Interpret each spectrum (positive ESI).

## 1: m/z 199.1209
>50%: [72.081 [C4H10N+], 161.165]
15-50%: [84.960, 110.071, 116.107 [C6H14NO+ (C2H6KN lost)]]
4-15%: [56.965, 61.040, 70.065 [C4H8N+], 83.022, 138.089, 139.048, 156.077, 171.031, 171.044, 181.061, 184.119, 199.123 [C8H20KN2O+ precursor]]
<4%: [50.986, 60.009, 80.028, 115.036, 133.035]
ID: Tentatively 2-[2-(dimethylamino)ethoxy]-N,N-dimethylethanamine, CN(C)CCOCCN(C)C (C8H20N2O, [M+K]+). Likely class: Organonitrogen compounds. Another ion of the same compound would help confirm this. Retention 15 s.

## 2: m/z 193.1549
>50%: [88.076 [C4H10NO+], 132.102 [C6H14NO2+ (C2H7NO lost)], 193.155 [C8H21N2O3+ precursor]]
15-50%: [58.066 [C3H8N+]]
4-15%: [56.965, 60.045 [C2H6NO+], 70.066 [C4H8N+], 72.081 [C4H10N+], 84.960, 85.059, 86.060 [C4H8NO+], 100.991, 107.960, 128.986, 135.003, 146.996, 165.007, 183.018]
<4%: [61.040, 71.073, 100.025, 106.050, 132.903, 148.988, 151.950, 174.992]
ID: C8H21N2O3+; most likely C8H20N2O3 as [M+H]+. No structure assigned. Retention 15 s.

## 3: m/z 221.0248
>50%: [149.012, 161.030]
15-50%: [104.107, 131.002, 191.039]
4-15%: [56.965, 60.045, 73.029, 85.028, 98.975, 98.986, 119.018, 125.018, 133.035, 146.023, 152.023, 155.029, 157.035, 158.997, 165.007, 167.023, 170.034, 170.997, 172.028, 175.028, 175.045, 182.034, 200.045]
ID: Likely metal adduct ion. Retention 17 s.

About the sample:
Species: Homo sapiens
Mass spectrometer: Q Exactive
Material: skin swab
Study: Pharm vs Control Skin study
Repository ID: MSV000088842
